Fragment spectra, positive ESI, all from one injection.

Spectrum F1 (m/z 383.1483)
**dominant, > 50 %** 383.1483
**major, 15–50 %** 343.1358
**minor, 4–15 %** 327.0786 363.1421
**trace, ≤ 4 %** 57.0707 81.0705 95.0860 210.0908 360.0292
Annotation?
Neutral losses: HF to 363.1421. By mass alone: 57.0707 C4H9+. tR 8.3 min.

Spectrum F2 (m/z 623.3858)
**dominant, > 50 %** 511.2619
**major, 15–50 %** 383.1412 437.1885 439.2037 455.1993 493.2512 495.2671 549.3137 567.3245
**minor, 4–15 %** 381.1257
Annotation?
Neutral losses: C4H8 to 567.3245. Candidate ion formulas, none certain: C40H51N2O4+ (98% of fragment height). tR 8.4 min.

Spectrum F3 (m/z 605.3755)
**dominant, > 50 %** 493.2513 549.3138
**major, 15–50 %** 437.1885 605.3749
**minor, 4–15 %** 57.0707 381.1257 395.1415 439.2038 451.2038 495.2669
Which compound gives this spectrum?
Neutral losses: C4H8 to 549.3138. By mass alone: 57.0707 C4H9+. Candidate ion formulas, none certain: C40H49N2O3+ (94% of fragment height). tR 8.4 min.

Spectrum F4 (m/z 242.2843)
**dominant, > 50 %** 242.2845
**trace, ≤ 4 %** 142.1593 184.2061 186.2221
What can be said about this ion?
[M]+ of C16H36N; best candidate, uncertain: Tetrabutylammonium, CCCC[N+](CCCC)(CCCC)CCCC. Class: Organonitrogen compounds. Estimated probability 0.54. tR 8.4 min.
Ranked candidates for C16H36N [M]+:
Tetrabutylammonium, CCCC[N+](CCCC)(CCCC)CCCC: 0.54
not listed: 0.46
Peak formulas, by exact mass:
142.1593 C9H20N+
184.2061 C12H26N+
186.2221 C12H28N+
242.2845 C16H36N+ precursor

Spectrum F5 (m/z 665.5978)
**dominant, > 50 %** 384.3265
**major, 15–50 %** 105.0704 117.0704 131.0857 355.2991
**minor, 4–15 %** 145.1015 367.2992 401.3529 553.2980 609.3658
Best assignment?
Tentative composition C44H77N2O2+. Estimated probability 0.53. tR 8.5 min.
Ranked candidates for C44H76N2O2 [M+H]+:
CCCCCCCCC=CCCCCCCCC(=O)NCc1cccc(CNC(=O)CCCCCCCC=CCCCCCCCC)c1: 0.10
CCCCCCCCC=CCCCCCCCC(=O)NCc1ccc(CNC(=O)CCCCCCCC=CCCCCCCCC)cc1: 0.05
not listed: 0.85
Peak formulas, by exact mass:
105.0704 C8H9+
117.0704 C9H9+
131.0857 C10H11+
145.1015 C11H13+
367.2992 C26H39O+
384.3265 C26H42NO+
401.3529 C26H45N2O+

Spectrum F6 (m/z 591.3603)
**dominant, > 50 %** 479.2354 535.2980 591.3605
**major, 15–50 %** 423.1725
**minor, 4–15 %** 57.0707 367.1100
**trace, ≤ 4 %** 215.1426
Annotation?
Neutral losses: C4H8 to 535.2980. By mass alone: 57.0707 C4H9+. tR 8.5 min.

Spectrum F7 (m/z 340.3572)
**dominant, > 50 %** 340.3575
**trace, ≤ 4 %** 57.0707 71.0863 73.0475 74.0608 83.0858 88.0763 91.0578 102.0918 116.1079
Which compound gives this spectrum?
Tentatively Docosanamide, CCCCCCCCCCCCCCCCCCCCCC(N)=O or a related isomer (C22H45NO, [M+H]+). Class: Fatty Acyls. Estimated probability 0.62. tR 8.6 min.
Ranked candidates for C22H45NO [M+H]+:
Docosanamide, CCCCCCCCCCCCCCCCCCCCCC(N)=O: 0.62
not listed: 0.38
Peak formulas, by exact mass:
57.0707 C4H9+
71.0863 C5H11+
74.0608 C3H8NO+
83.0858 C6H11+
88.0763 C4H10NO+
102.0918 C5H12NO+
116.1079 C6H14NO+
340.3575 C22H46NO+ precursor

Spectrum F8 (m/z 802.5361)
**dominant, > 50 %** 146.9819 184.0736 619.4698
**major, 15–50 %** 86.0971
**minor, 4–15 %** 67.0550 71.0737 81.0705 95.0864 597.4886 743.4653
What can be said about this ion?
The ion is C44H78NNaO8P+. Class: Glycerophospholipids. Estimated probability 0.97. tR 8.6 min.
Peak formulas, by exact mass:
67.0550 C5H7+
81.0705 C6H9+
86.0971 C5H12N+
95.0864 C7H11+
146.9819 C2H5NaO4P+
743.4653 C41H69NaO8P+

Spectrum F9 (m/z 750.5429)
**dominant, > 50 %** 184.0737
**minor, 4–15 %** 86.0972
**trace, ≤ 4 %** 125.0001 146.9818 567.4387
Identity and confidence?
Tentative composition C43H77NO7P+. tR 8.6 min.
Peak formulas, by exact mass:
86.0972 C5H12N+
184.0737 C5H15NO4P+

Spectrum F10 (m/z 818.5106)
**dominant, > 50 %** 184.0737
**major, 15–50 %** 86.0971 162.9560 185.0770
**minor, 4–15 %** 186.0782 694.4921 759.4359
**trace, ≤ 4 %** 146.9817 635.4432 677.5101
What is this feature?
Likely the lipid PC 36:5 (C44H78NO8P, [M+K]+). This ion alone may not settle the call. Estimated probability 0.90. tR 8.7 min.
Peak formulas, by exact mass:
86.0971 C5H12N+
162.9560 C2H5KO4P+
759.4359 C41H69KO8P+

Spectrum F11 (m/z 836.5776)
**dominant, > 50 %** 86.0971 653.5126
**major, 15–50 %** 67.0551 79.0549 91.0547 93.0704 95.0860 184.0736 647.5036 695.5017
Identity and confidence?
Tentative composition C47H83NO9P+. The spectrum may be mixed. tR 8.8 min.
Peak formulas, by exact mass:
67.0551 C5H7+
79.0549 C6H7+
86.0971 C5H12N+
91.0547 C7H7+
93.0704 C7H9+
95.0860 C7H11+
184.0736 C5H15NO4P+
647.5036 C36H72O7P+
653.5126 C35H74O8P+
695.5017 C40H72O7P+

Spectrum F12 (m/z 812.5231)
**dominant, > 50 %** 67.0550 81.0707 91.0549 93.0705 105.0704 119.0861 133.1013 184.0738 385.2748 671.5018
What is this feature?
The ion is C47H75NO8P+. Class: Glycerophospholipids. Estimated probability 1.00. tR 8.8 min.
Peak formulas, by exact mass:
67.0550 C5H7+
81.0707 C6H9+
91.0549 C7H7+
93.0705 C7H9+
105.0704 C8H9+
119.0861 C9H11+
133.1013 C10H13+
184.0738 C5H15NO4P+

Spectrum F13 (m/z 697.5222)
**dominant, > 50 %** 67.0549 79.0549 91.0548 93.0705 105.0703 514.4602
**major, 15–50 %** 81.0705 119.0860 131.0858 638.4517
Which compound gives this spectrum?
Neutral losses: C3H9N to 638.4517. By mass alone: 131.0858 C10H11+, 119.0860 C9H11+, 105.0703 C8H9+, 93.0705 C7H9+, 91.0548 C7H7+, 81.0705 C6H9+, 79.0549 C6H7+, 67.0549 C5H7+. Commonly read as 91.0548 (benzyl or tropylium), though other structures fit. tR 8.9 min.

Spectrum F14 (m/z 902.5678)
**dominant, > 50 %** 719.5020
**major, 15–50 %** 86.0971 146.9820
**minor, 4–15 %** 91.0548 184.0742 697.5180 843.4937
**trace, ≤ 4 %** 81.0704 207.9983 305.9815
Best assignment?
A weak lead: PC 44:11, C52H82NO8P, [M+Na]+. Estimated probability 0.61. tR 9.0 min.
Peak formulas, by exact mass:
86.0971 C5H12N+
91.0548 C7H7+
146.9820 C2H5NaO4P+
843.4937 C49H73NaO8P+

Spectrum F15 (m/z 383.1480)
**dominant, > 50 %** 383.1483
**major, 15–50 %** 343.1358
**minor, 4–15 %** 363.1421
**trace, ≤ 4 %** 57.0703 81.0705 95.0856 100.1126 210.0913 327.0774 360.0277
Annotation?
Neutral losses: HF to 363.1421. By mass alone: 100.1126 C6H14N+. tR 9.1 min.

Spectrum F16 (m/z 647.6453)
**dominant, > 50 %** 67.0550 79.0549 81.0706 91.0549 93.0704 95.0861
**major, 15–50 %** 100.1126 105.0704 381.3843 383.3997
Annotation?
Likely formula C42H82N2O2 ([M+H]+, ion C42H83N2O2+). Class: Fatty Acyls. This scan alone may not settle the call. Estimated probability 0.84. The spectrum may be mixed. tR 9.1 min.
Ranked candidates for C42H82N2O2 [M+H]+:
CCCCCCCCC=CCCCCCCCC(=O)NCCCCC(C)NC(=O)CCCCCCCCCCCCCCCCC: 0.17
CCCCCCCCC=CCCCCCCCC(=O)NCCCCCCNC(=O)CCCCCCCCCCCCCCCCC (in silico): 0.11
not listed: 0.72
Peak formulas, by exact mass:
67.0550 C5H7+
79.0549 C6H7+
81.0706 C6H9+
91.0549 C7H7+
93.0704 C7H9+
95.0861 C7H11+
100.1126 C6H14N+
105.0704 C8H9+
381.3843 C24H49N2O+
383.3997 C24H51N2O+

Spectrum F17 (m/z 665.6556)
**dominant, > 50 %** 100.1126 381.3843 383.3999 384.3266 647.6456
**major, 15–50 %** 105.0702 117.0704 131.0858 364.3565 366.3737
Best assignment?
Likely formula C42H84N2O3 ([M+H]+, ion C42H85N2O3+). Estimated probability 0.77. tR 9.1 min.
Ranked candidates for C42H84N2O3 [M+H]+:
CCCCCCCCCCCCCCCCCC(=O)NCCCCCCNC(=O)CCCCCCCCCCC(O)CCCCCC (in silico): 0.11
not listed: 0.89
Peak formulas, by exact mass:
100.1126 C6H14N+
105.0702 C8H9+
117.0704 C9H9+
131.0858 C10H11+
366.3737 C24H48NO+
381.3843 C24H49N2O+
383.3999 C24H51N2O+
647.6456 C42H83N2O2+

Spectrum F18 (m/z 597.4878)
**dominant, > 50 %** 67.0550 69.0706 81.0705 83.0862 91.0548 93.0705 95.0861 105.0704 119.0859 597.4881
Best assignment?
Tentative composition C39H65O4+. tR 9.1 min.
Peak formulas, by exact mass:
67.0550 C5H7+
69.0706 C5H9+
81.0705 C6H9+
83.0862 C6H11+
91.0548 C7H7+
93.0705 C7H9+
95.0861 C7H11+
105.0704 C8H9+
119.0859 C9H11+
597.4881 C39H65O4+ precursor

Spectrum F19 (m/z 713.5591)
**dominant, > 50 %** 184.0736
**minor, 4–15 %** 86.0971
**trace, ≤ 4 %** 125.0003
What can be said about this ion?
Tentative composition C40H78N2O6P+. Estimated probability 0.59. tR 9.3 min.
Peak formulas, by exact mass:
86.0971 C5H12N+
184.0736 C5H15NO4P+

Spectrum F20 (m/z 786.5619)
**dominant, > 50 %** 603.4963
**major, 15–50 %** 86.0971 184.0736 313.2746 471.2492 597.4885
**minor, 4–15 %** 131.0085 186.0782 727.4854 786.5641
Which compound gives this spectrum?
By mass alone: 86.0971 C5H12N+. tR 9.3 min.

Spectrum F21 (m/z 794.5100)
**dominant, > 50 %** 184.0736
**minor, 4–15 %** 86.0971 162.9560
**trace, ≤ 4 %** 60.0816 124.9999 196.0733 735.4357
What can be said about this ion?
Tentatively PE-NMe(16:0/20:3(8Z,11Z,14Z)), CCCCCC=CCC=CCC=CCCCCCCC(=O)OC(COC(=O)CCCCCCCCCCCCCCC)COP(=O)(O)OCCNC or a related isomer (C42H78NO8P, [M+K]+). Class: Glycerophospholipids. This ion alone may not settle the call. Estimated probability 0.51. The spectrum may be mixed. tR 9.4 min.
Peak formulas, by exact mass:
86.0971 C5H12N+
162.9560 C2H5KO4P+

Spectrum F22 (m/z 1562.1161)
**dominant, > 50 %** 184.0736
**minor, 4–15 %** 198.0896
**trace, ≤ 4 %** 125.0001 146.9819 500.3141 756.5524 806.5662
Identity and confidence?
Tentative composition C86H160N2NaO16P2+. tR 9.4 min.

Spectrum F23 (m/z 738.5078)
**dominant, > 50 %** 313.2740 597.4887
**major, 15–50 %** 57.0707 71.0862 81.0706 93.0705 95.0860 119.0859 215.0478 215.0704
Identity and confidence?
The ion is C41H73NO8P+. Class: Glycerophospholipids. Estimated probability 1.00. tR 9.5 min.
Peak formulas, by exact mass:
57.0707 C4H9+
71.0862 C5H11+
81.0706 C6H9+
93.0705 C7H9+
95.0860 C7H11+
119.0859 C9H11+
215.0478 C9H12O4P+
215.0704 C13H11O3+
313.2740 C19H37O3+

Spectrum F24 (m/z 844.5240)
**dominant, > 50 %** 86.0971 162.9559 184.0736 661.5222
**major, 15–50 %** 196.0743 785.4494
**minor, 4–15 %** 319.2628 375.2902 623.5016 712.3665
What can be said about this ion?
Likely the lipid PC 38:6 (C46H80NO8P, [M+K]+). This ion alone may not settle the call. Estimated probability 0.89. tR 9.5 min.
Peak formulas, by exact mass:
86.0971 C5H12N+
162.9559 C2H5KO4P+
319.2628 C21H35O2+
375.2902 C24H39O3+

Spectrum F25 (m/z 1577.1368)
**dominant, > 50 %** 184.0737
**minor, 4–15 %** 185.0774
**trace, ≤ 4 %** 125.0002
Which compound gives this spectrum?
Likely the lipid PC 36:5 (C44H78NO8P, [2M+NH4]+). This ion alone may not settle the call. Estimated probability 0.89. tR 9.6 min.
Peak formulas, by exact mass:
184.0737 C5H15NO4P+

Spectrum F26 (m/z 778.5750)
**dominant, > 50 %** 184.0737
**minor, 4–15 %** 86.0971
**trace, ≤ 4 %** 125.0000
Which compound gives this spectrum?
Tentative composition C45H81NO7P+. Estimated probability 0.81. tR 9.7 min.
Peak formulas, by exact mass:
86.0971 C5H12N+
184.0737 C5H15NO4P+

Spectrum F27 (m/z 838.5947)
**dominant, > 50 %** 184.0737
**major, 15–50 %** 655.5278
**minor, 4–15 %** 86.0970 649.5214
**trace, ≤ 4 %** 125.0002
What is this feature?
Tentative composition C47H85NO9P+. This ion alone may not settle the call. Estimated probability 0.83. tR 9.7 min.
Peak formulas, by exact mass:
86.0970 C5H12N+
184.0737 C5H15NO4P+
649.5214 C36H74O7P+
655.5278 C35H76O8P+

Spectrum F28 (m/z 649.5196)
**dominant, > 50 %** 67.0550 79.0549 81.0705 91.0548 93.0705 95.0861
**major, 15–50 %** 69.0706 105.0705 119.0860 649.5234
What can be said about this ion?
Likely formula C43H70O5 ([M+H-H2O]+, ion C43H69O4+). Class: Glycerolipids. Estimated probability 0.88. tR 9.7 min.
Peak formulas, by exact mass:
67.0550 C5H7+
69.0706 C5H9+
79.0549 C6H7+
81.0705 C6H9+
91.0548 C7H7+
93.0705 C7H9+
95.0861 C7H11+
105.0705 C8H9+
119.0860 C9H11+
649.5234 C43H69O4+ precursor

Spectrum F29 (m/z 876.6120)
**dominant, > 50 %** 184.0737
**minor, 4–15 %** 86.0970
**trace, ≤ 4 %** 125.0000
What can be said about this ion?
Likely the lipid PC 42:7;O (C50H86NO9P, [M+H]+). Estimated probability 0.86. tR 9.7 min.
Peak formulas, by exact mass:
86.0970 C5H12N+
184.0737 C5H15NO4P+

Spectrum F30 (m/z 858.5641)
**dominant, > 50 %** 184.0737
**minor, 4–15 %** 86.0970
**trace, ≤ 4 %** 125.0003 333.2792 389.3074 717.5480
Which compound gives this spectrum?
Tentative composition C47H82NNaO9P+. This ion alone may not settle the call. Estimated probability 0.82. The spectrum may be mixed. tR 9.8 min.
Peak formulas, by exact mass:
86.0970 C5H12N+

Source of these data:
Organism: Danio rerio
Mass spectrometer: Thermo Q Exactive HF-X Orbitrap
Preparation in this study: Whole zebrafish (4 weeks) homogenized in MTBE/methanol/water; upper phase dried, reconstituted in IPA. Reversed-phase C18 UPLC, Q Exactive, positive/negative switching, data-dependent MS/MS; LipidSearch.
Method: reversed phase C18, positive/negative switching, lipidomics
Time: 4 weeks
Genotype: tango2 mutant
Material: muscle
Run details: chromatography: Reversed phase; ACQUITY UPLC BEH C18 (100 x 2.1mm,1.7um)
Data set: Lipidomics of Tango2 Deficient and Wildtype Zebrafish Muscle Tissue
